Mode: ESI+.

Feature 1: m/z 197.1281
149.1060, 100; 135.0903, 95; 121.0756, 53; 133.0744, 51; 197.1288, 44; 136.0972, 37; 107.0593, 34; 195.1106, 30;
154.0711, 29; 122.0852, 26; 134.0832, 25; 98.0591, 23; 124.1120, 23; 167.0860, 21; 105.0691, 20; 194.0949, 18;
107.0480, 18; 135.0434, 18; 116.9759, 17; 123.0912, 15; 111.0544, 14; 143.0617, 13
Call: Tentative composition C10H17N2O2+. It comes off at 4.6 min.
Structure candidates for C10H16N2O2 [M+H]+, most likely first: Nc1ccc(N(CCO)CCO)cc1: 0.10 | other: 0.90
Peaks: 98.0591 = C5H8NO+ (loss of C5H9NO) | 105.0691 = C8H9+ (loss of C2H8N2O2) | 107.0480 = C7H7O+ (loss of C3H10N2O) | 107.0593 = C6H7N2+ (loss of C4H10O2) | 111.0544 = C5H7N2O+ (loss of C5H10O) | 121.0756 = C7H9N2+ (loss of C3H8O2) | 123.0912 = C7H11N2+ (loss of C3H6O2) | 124.1120 = C8H14N+ (loss of C2H3NO2) | 133.0744 = C8H9N2+ (loss of C2H8O2) | 135.0903 = C8H11N2+ (loss of C2H6O2) | 149.1060 = C9H13N2+ (loss of CH4O2) | 197.1288 = C10H17N2O2+ precursor

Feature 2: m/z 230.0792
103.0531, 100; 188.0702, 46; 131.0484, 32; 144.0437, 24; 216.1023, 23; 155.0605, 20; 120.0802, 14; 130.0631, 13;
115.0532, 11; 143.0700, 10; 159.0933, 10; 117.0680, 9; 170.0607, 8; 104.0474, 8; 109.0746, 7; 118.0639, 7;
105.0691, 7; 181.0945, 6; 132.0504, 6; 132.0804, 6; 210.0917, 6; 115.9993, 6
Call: Tentative composition C13H12NO3+. It comes off at 4.6 min.
Peaks: 103.0531 = C8H7+ (loss of C5H5NO3) | 104.0474 = C7H6N+ (loss of C6H6O3) | 105.0691 = C8H9+ (loss of C5H3NO3) | 115.0532 = C9H7+ (loss of C4H5NO3) | 117.0680 = C9H9+ (loss of C4H3NO3) | 118.0639 = C8H8N+ (loss of C5H4O3) | 130.0631 = C9H8N+ (loss of C4H4O3) | 131.0484 = C9H7O+ (loss of C4H5NO2) | 132.0804 = C9H10N+ (loss of C4H2O3) | 144.0437 = C9H6NO+ (loss of C4H6O2) | 170.0607 = C11H8NO+ (loss of C2H4O2) | 188.0702 = C11H10NO2+ (loss of C2H2O)

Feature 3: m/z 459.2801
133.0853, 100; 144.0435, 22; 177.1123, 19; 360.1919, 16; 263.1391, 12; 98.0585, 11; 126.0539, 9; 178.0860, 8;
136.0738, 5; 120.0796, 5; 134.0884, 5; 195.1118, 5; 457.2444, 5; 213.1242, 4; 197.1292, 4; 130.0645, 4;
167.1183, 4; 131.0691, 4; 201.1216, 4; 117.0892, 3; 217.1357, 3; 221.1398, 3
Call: Tentative composition C20H43O11+. Another ion of the same compound would help confirm this. It comes off at 4.6 min.
Peaks: 197.1292 = C15H17+ | 213.1242 = C15H17O+

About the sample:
Sample origin: Photorhabdus or Xenorhabdus
MS platform: impact
Study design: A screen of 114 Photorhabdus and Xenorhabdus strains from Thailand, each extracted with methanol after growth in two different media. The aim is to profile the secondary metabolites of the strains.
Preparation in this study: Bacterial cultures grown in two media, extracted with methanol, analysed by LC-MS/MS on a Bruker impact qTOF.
Extract: methanol
Material: bacterial culture extract
Method: Bruker impact qTOF LC-MS/MS
Dataset: PhotoXeno Thai screen
